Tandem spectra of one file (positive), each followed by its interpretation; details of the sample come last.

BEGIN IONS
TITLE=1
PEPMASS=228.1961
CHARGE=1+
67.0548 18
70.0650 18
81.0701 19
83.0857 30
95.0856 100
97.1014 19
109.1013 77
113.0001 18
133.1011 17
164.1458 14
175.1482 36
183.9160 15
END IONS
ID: Assigned ions: 175.1482 C13H19+, 109.1013 C8H13+, 95.0856 C7H11+, 83.0857 C6H11+. C13H26NO2+; most likely C13H25NO2 as [M+H]+. No structure assigned. Confidence 0.81. It comes off at 496 s.

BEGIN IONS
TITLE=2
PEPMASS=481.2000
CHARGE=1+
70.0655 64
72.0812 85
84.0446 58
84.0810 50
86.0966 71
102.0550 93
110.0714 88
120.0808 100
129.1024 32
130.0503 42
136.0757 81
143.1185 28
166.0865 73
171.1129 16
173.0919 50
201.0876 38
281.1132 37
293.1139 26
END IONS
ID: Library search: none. No formula scored well. Low-mass fragments fit 120.0808 C8H10N+, 110.0714 C5H8N3+, 102.0550 C4H8NO2+. Often a marker: 120.0808 (phenylalanine immonium), 110.0714 (histidine immonium); isomers are possible. It comes off at 99 s.

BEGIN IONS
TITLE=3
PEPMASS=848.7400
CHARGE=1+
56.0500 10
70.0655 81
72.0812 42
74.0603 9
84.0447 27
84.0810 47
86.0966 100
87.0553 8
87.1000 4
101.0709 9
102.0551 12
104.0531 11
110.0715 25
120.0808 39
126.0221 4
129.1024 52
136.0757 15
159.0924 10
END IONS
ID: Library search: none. No formula scored well. Low-mass fragments fit 86.0966 C5H12N+, 84.0810 C5H10N+, 70.0655 C4H8N+. Often a marker: 86.0966 (leucine or isoleucine immonium), 84.0810 (lysine or pipecolate immonium), 70.0655 (proline immonium); isomers are possible. It comes off at 238 s.

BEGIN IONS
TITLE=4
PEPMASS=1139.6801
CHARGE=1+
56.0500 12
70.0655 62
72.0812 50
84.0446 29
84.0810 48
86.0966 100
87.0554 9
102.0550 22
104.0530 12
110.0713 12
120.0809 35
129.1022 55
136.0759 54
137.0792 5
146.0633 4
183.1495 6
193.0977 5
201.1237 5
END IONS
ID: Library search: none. No formula scored well. Low-mass fragments fit 136.0759 C8H10NO+, 86.0966 C5H12N+, 70.0655 C4H8N+. Often a marker: 136.0759 (tyrosine immonium), 86.0966 (leucine or isoleucine immonium), 70.0655 (proline immonium); isomers are possible. It comes off at 291 s.

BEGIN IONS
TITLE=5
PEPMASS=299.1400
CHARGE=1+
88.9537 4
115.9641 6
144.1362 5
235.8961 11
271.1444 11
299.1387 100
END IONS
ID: Best ion formula, uncertain: C17H19N2O3+. This scan alone may not settle the call. It comes off at 525 s.

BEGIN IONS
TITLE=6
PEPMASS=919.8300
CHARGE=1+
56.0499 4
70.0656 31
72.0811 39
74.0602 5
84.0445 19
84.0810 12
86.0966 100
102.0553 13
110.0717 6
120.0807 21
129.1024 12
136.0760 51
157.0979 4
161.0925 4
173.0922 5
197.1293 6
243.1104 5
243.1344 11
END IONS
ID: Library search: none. No formula scored well. Low-mass fragments fit 136.0760 C8H10NO+, 86.0966 C5H12N+, 72.0811 C4H10N+. Often a marker: 136.0760 (tyrosine immonium), 86.0966 (leucine or isoleucine immonium); isomers are possible. It comes off at 370 s.

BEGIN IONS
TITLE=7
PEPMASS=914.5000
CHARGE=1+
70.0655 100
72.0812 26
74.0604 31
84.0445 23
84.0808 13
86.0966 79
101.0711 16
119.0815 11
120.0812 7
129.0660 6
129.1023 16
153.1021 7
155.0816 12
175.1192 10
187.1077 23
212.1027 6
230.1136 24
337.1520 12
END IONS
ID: Best ion formula, uncertain: C44H68N9O12+. Another ion of the same compound would help confirm this. Confidence 0.60. It comes off at 225 s.

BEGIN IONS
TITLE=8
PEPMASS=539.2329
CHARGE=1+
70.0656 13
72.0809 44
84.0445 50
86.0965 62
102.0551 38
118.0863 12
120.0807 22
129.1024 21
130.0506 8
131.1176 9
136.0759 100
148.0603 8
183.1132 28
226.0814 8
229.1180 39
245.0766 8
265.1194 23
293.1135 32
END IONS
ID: Best ion formula, uncertain: C24H35N4O10+. This scan alone may not settle the call. Confidence 0.83. It comes off at 96 s.

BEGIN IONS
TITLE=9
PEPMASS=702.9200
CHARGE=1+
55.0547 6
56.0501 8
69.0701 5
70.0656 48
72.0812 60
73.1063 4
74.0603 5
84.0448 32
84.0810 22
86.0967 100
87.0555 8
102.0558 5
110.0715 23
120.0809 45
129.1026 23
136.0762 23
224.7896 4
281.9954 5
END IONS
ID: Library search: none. No formula scored well. Low-mass fragments fit 86.0967 C5H12N+, 72.0812 C4H10N+, 70.0656 C4H8N+. Often a marker: 86.0967 (leucine or isoleucine immonium), 70.0656 (proline immonium); isomers are possible. It comes off at 341 s.

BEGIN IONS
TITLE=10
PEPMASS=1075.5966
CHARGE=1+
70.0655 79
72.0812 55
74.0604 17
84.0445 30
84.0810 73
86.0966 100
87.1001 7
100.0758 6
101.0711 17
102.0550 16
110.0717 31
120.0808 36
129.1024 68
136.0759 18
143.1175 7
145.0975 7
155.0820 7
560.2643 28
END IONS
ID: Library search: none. No formula scored well. Low-mass fragments fit 86.0966 C5H12N+, 84.0810 C5H10N+, 70.0655 C4H8N+. Often a marker: 86.0966 (leucine or isoleucine immonium), 84.0810 (lysine or pipecolate immonium), 70.0655 (proline immonium); isomers are possible. It comes off at 242 s.

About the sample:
Organism or sample type: Mus musculus
Acquired on: Q Exactive
Method: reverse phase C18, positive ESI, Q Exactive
Material: duodenum
Extract: methanol-water (1:1)
Study: ABX 3D Mouse Plates 1-16
Tags: 3DMouse
Accession: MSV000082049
